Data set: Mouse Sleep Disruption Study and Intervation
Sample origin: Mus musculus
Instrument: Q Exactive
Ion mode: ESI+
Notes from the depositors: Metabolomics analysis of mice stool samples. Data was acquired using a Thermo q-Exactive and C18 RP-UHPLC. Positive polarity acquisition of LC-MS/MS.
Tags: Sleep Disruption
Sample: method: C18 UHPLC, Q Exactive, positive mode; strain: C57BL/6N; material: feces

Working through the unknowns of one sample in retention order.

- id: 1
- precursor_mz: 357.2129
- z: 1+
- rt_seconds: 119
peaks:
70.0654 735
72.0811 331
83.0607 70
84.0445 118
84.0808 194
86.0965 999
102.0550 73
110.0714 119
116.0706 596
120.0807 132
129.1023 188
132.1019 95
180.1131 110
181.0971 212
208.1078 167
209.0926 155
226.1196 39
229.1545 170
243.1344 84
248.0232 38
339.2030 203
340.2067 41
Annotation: [M+H]+ of C16H28N4O5; a weak lead is Gln-Leu-Pro, CC(C)CC(NC(=O)C(N)CCC(N)=O)C(=O)N1CCCC1C(=O)O or something close to it. Estimated probability 0.51.
Assigned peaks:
  70.0654 C4H8N+
  72.0811 C4H10N+
  83.0607 C4H7N2+
  84.0445 C4H6NO+
  84.0808 C5H10N+
  86.0965 C5H12N+
  102.0550 C4H8NO2+
  110.0714 C5H8N3+
  116.0706 C5H10NO2+
  120.0807 C8H10N+
  129.1023 C6H13N2O+
  132.1019 C6H14NO2+
  180.1131 C9H14N3O+
  181.0971 C9H13N2O2+
  208.1078 C10H14N3O2+
  209.0926 C10H13N2O3+
  229.1545 C11H21N2O3+
  243.1344 C11H19N2O4+
  339.2030 C16H27N4O4+ (loss of H2O)

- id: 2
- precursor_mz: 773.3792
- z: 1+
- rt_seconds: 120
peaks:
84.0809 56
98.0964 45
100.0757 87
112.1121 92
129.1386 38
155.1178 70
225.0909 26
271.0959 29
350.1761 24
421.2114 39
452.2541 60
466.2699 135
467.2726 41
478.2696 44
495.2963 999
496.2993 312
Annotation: Small ions: 112.1121 C7H14N+, 84.0809 C5H10N+. No confident formula. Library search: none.

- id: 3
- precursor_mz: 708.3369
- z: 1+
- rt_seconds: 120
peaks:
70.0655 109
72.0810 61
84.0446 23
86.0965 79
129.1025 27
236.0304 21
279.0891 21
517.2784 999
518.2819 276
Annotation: Small ions: 86.0965 C5H12N+, 72.0810 C4H10N+, 70.0655 C4H8N+. No confident formula. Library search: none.

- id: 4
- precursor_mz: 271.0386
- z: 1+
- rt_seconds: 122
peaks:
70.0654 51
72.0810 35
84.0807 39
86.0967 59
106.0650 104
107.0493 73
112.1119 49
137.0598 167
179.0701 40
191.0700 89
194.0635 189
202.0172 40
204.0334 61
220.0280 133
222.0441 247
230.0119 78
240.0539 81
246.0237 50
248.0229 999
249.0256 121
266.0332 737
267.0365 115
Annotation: Small ions: 106.0650 C7H8N+, 70.0654 C4H8N+. No confident formula. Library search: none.

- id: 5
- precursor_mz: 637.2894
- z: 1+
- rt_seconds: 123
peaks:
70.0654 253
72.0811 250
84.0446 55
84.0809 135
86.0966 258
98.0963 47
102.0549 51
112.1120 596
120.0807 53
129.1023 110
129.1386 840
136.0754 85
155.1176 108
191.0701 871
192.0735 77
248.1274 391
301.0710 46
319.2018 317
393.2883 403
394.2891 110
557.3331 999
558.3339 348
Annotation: Losses from the precursor: SO3 to 557.3331. Small ions: 129.1386 C7H17N2+, 120.0807 C8H10N+, 112.1120 C7H14N+, 102.0549 C4H8NO2+, 86.0966 C5H12N+, 84.0809 C5H10N+, 84.0446 C4H6NO+, 72.0811 C4H10N+, 70.0654 C4H8N+. Commonly read as 86.0966 (leucine or isoleucine immonium), 70.0654 (proline immonium), though other structures fit. No confident formula. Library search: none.

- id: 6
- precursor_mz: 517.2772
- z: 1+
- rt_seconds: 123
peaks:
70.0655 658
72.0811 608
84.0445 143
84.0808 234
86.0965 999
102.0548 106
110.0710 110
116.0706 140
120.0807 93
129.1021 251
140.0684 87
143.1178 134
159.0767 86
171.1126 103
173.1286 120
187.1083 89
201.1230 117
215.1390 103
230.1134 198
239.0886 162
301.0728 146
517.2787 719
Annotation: Tentative composition C28H38N4NaO4+. This ion alone may not settle the call. Estimated probability 0.71.
Assigned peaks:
  70.0655 C4H8N+
  72.0811 C4H10N+
  84.0445 C4H6NO+
  84.0808 C5H10N+
  86.0965 C5H12N+
  102.0548 C4H8NO2+
  110.0710 C5H8N3+
  116.0706 C5H10NO2+
  120.0807 C8H10N+
  129.1021 C6H13N2O+
  140.0684 C5H11NNaO2+
  143.1178 C7H15N2O+
  171.1126 C8H15N2O2+
  201.1230 C9H17N2O3+
  239.0886 C11H12N4NaO+
  517.2787 precursor

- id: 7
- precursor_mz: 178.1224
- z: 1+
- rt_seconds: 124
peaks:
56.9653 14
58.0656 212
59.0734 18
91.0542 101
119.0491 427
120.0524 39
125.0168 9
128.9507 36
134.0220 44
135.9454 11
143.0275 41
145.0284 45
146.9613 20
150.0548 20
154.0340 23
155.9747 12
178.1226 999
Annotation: [M]+ of C11H16NO, probably trimethyl(phenacyl)azanium, C[N+](C)(C)CC(=O)c1ccccc1. This scan alone may not settle the call. Estimated probability 0.72.
Chance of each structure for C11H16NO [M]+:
  trimethyl(phenacyl)azanium, C[N+](C)(C)CC(=O)c1ccccc1, p=72%
  none of these, p=28%
Assigned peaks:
  58.0656 C3H8N+ dimethyliminium
  91.0542 C7H7+ (loss of C4H9NO)
  119.0491 C8H7O+ (loss of C3H9N)
  178.1226 precursor

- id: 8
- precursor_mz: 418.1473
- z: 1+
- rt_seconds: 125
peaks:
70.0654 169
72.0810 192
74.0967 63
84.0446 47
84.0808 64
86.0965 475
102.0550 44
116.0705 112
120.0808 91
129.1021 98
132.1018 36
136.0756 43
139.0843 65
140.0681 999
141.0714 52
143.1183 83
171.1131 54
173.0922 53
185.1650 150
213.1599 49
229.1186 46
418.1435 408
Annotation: Small ions: 120.0808 C8H10N+, 116.0705 C5H10NO2+, 86.0965 C5H12N+, 84.0808 C5H10N+, 74.0967 C4H12N+, 72.0810 C4H10N+, 70.0654 C4H8N+. Commonly read as 86.0965 (leucine or isoleucine immonium), 70.0654 (proline immonium), though other structures fit. No confident formula. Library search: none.

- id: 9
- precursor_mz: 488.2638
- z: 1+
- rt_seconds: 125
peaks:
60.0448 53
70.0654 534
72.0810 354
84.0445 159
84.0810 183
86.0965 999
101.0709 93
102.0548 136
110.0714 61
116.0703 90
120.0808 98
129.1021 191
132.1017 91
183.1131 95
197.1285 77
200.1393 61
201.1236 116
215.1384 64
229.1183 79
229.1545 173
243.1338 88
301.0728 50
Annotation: Small ions: 120.0808 C8H10N+, 116.0703 C5H10NO2+, 102.0548 C4H8NO2+, 101.0709 C4H9N2O+, 86.0965 C5H12N+, 84.0810 C5H10N+, 84.0445 C4H6NO+, 72.0810 C4H10N+, 70.0654 C4H8N+, 60.0448 C2H6NO+. Commonly read as 86.0965 (leucine or isoleucine immonium), 84.0810 (lysine or pipecolate immonium), 84.0445 (glutamate or glutamine fragment), though other structures fit. No confident formula. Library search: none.

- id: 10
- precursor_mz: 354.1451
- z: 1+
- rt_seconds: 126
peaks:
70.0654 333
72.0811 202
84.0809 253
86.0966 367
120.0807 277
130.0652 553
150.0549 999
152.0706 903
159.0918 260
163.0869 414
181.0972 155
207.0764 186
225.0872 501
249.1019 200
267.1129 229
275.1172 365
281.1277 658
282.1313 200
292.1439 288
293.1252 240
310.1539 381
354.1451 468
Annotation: Ion C19H20N3O4+, likely [M+H]+ of C19H19N3O4; structure open. Estimated probability 0.85.
Chance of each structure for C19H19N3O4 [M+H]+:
  Cc1ncc(CO)c(C2NC(C(=O)O)Cc3c2[nH]c2ccccc32)c1O, p=46%
  Cc1ncc(CO)c(C=NC(Cc2c[nH]c3ccccc23)C(=O)O)c1O, p=9%
  O=C(O)C1=CC(=CC=NC(Cc2c[nH]c3ccccc23)C(=O)O)CCN1, p=3%
  none of these, p=42%
Assigned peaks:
  70.0654 C4H8N+
  72.0811 C4H10N+
  84.0809 C5H10N+
  86.0966 C5H12N+
  120.0807 C8H10N+
  130.0652 C9H8N+
  150.0549 C8H8NO2+
  152.0706 C8H10NO2+
  159.0918 C10H11N2+
  163.0869 C9H11N2O+
  181.0972 C9H13N2O2+
  207.0764 C10H11N2O3+
  225.0872 C10H13N2O4+
  249.1019 C16H13N2O+
  267.1129 C16H15N2O2+ (loss of C3H5NO2)
  275.1172 C18H15N2O+ (loss of CH5NO3)
  281.1277 C17H17N2O2+ (loss of C2H3NO2)
  292.1439 C18H18N3O+ (loss of CH2O3)
  310.1539 C18H20N3O2+ (loss of CO2)
  354.1451 precursor

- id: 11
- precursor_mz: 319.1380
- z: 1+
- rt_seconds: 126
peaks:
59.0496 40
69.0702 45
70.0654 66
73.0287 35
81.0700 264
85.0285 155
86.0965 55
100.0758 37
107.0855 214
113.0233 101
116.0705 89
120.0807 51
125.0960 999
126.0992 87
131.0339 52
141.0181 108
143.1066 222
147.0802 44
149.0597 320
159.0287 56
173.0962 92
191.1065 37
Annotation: Ion formula C14H23O8+; adduct and structure open. This scan alone may not settle the call. Estimated probability 0.97.
Assigned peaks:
  59.0496 C3H7O+
  69.0702 C5H9+
  81.0700 C6H9+
  85.0285 C4H5O2+
  107.0855 C8H11+
  113.0233 C5H5O3+
  125.0960 C8H13O+
  131.0339 C5H7O4+
  141.0181 C6H5O4+
  143.1066 C8H15O2+
  147.0802 C10H11O+
  149.0597 C9H9O2+
  159.0287 C6H7O5+
  173.0962 C12H13O+

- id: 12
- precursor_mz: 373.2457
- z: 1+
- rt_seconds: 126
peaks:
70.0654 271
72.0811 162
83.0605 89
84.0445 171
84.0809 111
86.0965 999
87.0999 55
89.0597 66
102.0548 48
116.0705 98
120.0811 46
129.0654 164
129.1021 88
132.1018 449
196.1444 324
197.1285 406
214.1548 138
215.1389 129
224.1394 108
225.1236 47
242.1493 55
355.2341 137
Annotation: Tentative composition C17H33N4O5+. This spectrum alone may not be enough to confirm it. Estimated probability 0.55.
Assigned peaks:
  70.0654 C4H8N+
  72.0811 C4H10N+
  83.0605 C4H7N2+
  84.0445 C4H6NO+
  84.0809 C5H10N+
  86.0965 C5H12N+
  102.0548 C4H8NO2+
  116.0705 C5H10NO2+
  120.0811 C8H10N+
  129.0654 C5H9N2O2+
  129.1021 C6H13N2O+
  132.1018 C6H14NO2+
  196.1444 C10H18N3O+
  197.1285 C10H17N2O2+
  214.1548 C10H20N3O2+
  215.1389 C10H19N2O3+
  224.1394 C11H18N3O2+
  225.1236 C11H17N2O3+
  242.1493 C11H20N3O3+
  355.2341 C17H31N4O4+ (loss of H2O)

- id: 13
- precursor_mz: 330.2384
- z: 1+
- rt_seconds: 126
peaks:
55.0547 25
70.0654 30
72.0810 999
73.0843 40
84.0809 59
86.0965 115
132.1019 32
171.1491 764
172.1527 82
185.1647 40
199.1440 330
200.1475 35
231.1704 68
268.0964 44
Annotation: Ion C16H32N3O4+, likely [M+H]+ of C16H31N3O4; structure open. Estimated probability 0.99.
Chance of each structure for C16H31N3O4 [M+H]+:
  Val-Val-Leu, CC(C)CC(NC(=O)C(NC(=O)C(N)C(C)C)C(C)C)C(=O)O, p=29%
  Val-Val-Ile, CCC(C)C(NC(=O)C(NC(=O)C(N)C(C)C)C(C)C)C(=O)O, p=18%
  none of these, p=53%
Assigned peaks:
  72.0810 C4H10N+
  84.0809 C5H10N+
  86.0965 C5H12N+
  171.1491 C9H19N2O+
  199.1440 C10H19N2O2+
  231.1704 C11H23N2O3+ (loss of C5H9NO)

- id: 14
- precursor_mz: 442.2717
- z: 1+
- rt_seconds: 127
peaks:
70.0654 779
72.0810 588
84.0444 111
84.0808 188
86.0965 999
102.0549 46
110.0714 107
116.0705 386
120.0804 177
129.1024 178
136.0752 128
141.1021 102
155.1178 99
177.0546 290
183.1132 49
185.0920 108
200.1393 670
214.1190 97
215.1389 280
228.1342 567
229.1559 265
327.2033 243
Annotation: Small ions: 120.0804 C8H10N+, 116.0705 C5H10NO2+, 86.0965 C5H12N+, 84.0808 C5H10N+, 84.0444 C4H6NO+, 72.0810 C4H10N+, 70.0654 C4H8N+. Commonly read as 120.0804 (phenylalanine immonium), 86.0965 (leucine or isoleucine immonium), 84.0808 (lysine or pipecolate immonium), though other structures fit. Ranked ion formulas (unconfirmed): C22H40N3O4S+ 0.10. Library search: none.

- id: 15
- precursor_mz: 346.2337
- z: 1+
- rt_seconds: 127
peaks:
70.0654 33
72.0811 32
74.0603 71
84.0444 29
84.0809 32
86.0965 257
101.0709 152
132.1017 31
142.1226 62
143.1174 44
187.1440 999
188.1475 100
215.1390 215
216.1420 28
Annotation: [M+H]+ of C16H31N3O5; a weak lead is Thr-Leu-Ile, CCC(C)C(NC(=O)C(CC(C)C)NC(=O)C(N)C(C)O)C(=O)O or something close to it. Likely class: Polypeptides. Estimated probability 0.52.
Chance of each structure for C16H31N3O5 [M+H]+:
  Thr-Ile-Ile, CCC(C)C(NC(=O)C(NC(=O)C(N)C(C)O)C(C)CC)C(=O)O, p=13%
  Thr-Ile-Leu, CCC(C)C(NC(=O)C(N)C(C)O)C(=O)NC(CC(C)C)C(=O)O, p=7%
  Thr-Leu-Ile, CCC(C)C(NC(=O)C(CC(C)C)NC(=O)C(N)C(C)O)C(=O)O, p=5%
  none of these, p=75%
Assigned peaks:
  74.0603 C3H8NO+
  86.0965 C5H12N+
  101.0709 C4H9N2O+
  142.1226 C8H16NO+
  143.1174 C7H15N2O+
  187.1440 C9H19N2O2+
  215.1390 C10H19N2O3+

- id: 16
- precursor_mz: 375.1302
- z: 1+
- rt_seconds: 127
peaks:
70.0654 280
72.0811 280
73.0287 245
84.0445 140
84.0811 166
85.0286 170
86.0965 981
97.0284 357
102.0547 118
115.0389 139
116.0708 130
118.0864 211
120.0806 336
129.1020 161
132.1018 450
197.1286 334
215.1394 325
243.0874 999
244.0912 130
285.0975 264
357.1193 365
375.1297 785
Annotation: Tentative composition C17H19N4O6+. Estimated probability 0.68.
Chance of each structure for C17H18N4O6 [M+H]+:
  Vitamin B2 aldehyde, Cc1cc2nc3c(=O)[nH]c(=O)nc-3n(CC(O)C(O)C(O)C=O)c2cc1C, p=41%
  Cc1cc2nc3c(=O)[nH]c(=O)nc-3n(CC3OC(O)C(O)C3O)c2cc1C, p=11%
  Cc1cc2nc3c(=O)[nH]c(=O)nc-3n(C3OCC(O)C(O)C3O)c2cc1C, p=6%
  none of these, p=42%
Assigned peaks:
  70.0654 C4H8N+
  72.0811 C4H10N+
  73.0287 C3H5O2+
  84.0445 C4H6NO+
  84.0811 C5H10N+
  85.0286 C4H5O2+
  86.0965 C5H12N+
  97.0284 C5H5O2+
  102.0547 C4H8NO2+
  115.0389 C5H7O3+
  116.0708 C5H10NO2+
  118.0864 C5H12NO2+
  120.0806 C8H10N+
  129.1020 C6H13N2O+
  243.0874 C12H11N4O2+
  285.0975 C14H13N4O3+ (loss of C3H6O3)
  357.1193 C17H17N4O5+ (loss of H2O)
  375.1297 precursor

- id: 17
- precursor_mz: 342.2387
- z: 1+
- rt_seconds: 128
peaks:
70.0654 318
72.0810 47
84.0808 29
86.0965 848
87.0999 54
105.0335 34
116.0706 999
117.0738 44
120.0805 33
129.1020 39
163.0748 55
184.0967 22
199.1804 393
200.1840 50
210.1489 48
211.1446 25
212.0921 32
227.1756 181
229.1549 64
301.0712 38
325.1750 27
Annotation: [M+H]+ of C17H31N3O4; a weak lead is Ile-Ile-Pro, CCC(C)C(N)C(=O)NC(C(=O)N1CCCC1C(=O)O)C(C)CC or something close to it. Likely class: Carboxylic acids and derivatives. Estimated probability 0.52.
Chance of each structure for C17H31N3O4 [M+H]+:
  Ile-Ile-Pro, CCC(C)C(N)C(=O)NC(C(=O)N1CCCC1C(=O)O)C(C)CC, p=25%
  Ile-Leu-Pro, CCC(C)C(N)C(=O)NC(CC(C)C)C(=O)N1CCCC1C(=O)O, p=8%
  Leu-Ile-Pro, CCC(C)C(NC(=O)C(N)CC(C)C)C(=O)N1CCCC1C(=O)O, p=5%
  Leu-Leu-Pro, CC(C)CC(N)C(=O)NC(CC(C)C)C(=O)N1CCCC1C(=O)O, p=5%
  none of these, p=57%
Assigned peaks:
  70.0654 C4H8N+
  72.0810 C4H10N+
  86.0965 C5H12N+
  116.0706 C5H10NO2+
  163.0748 C10H11O2+
  199.1804 C11H23N2O+
  210.1489 C12H20NO2+
  227.1756 C12H23N2O2+
  229.1549 C11H21N2O3+

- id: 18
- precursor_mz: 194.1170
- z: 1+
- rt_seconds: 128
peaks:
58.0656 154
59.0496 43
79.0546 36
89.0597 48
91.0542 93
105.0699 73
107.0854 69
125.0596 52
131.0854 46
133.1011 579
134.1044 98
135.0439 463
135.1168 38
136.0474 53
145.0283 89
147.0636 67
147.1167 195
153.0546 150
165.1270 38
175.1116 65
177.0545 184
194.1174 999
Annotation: Ion C11H16NO2+, likely [M+H]+ of C11H15NO2; structure open. Estimated probability 0.86.
Assigned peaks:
  58.0656 C3H8N+
  59.0496 C3H7O+
  79.0546 C6H7+
  91.0542 C7H7+
  105.0699 C8H9+ (loss of C3H7NO2)
  107.0854 C8H11+ (loss of C3H5NO2)
  125.0596 C7H9O2+ (loss of C4H7N)
  131.0854 C10H11+ (loss of CH5NO2)
  133.1011 C10H13+ (loss of CH3NO2)
  135.0439 C8H7O2+ (loss of C3H9N)
  135.1168 C10H15+ (loss of CHNO2)
  194.1174 precursor

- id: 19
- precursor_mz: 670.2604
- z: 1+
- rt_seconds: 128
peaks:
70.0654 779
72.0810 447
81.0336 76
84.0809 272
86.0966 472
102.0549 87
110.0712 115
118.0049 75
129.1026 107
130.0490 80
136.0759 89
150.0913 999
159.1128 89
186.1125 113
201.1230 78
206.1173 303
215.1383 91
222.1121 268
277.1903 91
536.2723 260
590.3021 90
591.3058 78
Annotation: Small ions: 102.0549 C4H8NO2+, 86.0966 C5H12N+, 84.0809 C5H10N+, 72.0810 C4H10N+, 70.0654 C4H8N+. Commonly read as 86.0966 (leucine or isoleucine immonium), 84.0809 (lysine or pipecolate immonium), 70.0654 (proline immonium), though other structures fit. No confident formula. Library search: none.

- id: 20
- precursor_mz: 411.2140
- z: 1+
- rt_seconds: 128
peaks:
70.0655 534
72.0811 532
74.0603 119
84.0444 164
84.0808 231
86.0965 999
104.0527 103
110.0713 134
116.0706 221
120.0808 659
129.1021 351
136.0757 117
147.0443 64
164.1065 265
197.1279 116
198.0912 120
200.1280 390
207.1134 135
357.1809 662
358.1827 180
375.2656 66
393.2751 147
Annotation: Ion C20H31N2O7+, likely [M+H]+ of C20H30N2O7; structure open. This scan alone may not settle the call. Estimated probability 0.74.
Assigned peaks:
  70.0655 C4H8N+
  72.0811 C4H10N+
  74.0603 C3H8NO+
  84.0444 C4H6NO+
  84.0808 C5H10N+
  86.0965 C5H12N+
  116.0706 C5H10NO2+
  120.0808 C8H10N+
  129.1021 C6H13N2O+
  136.0757 C8H10NO+
  147.0443 C9H7O2+
  164.1065 C10H14NO+
  197.1279 C10H17N2O2+
  198.0912 C13H12NO+
  200.1280 C10H18NO3+
  207.1134 C11H15N2O2+
  357.1809 C20H25N2O4+ (loss of 3 H2O)

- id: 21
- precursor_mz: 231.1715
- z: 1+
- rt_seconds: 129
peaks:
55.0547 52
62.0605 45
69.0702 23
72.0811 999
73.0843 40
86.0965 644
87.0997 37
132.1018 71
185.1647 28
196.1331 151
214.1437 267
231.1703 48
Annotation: Ion C11H23N2O3+, likely [M+H]+ of C11H22N2O3; structure open. Likely class: Carboxylic acids and derivatives. Estimated probability 1.00.
Chance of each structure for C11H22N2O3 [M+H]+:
  Valylleucine, CC(C)CC(NC(=O)C(N)C(C)C)C(=O)O, p=17%
  ValylIsoleucine, CCC(C)C(NC(=O)C(N)C(C)C)C(=O)O, p=11%
  none of these, p=72%
Assigned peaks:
  55.0547 C4H7+
  62.0605 C2H8NO+
  72.0811 C4H10N+
  86.0965 C5H12N+
  132.1018 C6H14NO2+ (loss of C5H9NO)
  196.1331 C11H18NO2+ (loss of H2O + NH3)
  214.1437 C11H20NO3+ (loss of NH3)
  231.1703 precursor

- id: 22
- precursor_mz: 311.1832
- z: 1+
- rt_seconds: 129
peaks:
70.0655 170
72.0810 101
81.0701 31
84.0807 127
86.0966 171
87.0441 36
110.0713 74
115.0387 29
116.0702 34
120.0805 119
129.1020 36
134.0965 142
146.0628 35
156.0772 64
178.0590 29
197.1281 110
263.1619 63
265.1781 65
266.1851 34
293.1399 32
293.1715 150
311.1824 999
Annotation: Losses from the precursor: H2O to 293.1715, CH2O2 to 265.1781. Small ions: 134.0965 C9H12N+, 120.0805 C8H10N+, 116.0702 C5H10NO2+, 115.0387 C5H7O3+, 87.0441 C4H7O2+, 86.0966 C5H12N+, 84.0807 C5H10N+, 81.0701 C6H9+, 72.0810 C4H10N+, 70.0655 C4H8N+. Commonly read as 120.0805 (phenylalanine immonium), 86.0966 (leucine or isoleucine immonium), 84.0807 (lysine or pipecolate immonium), though other structures fit. No confident formula. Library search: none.
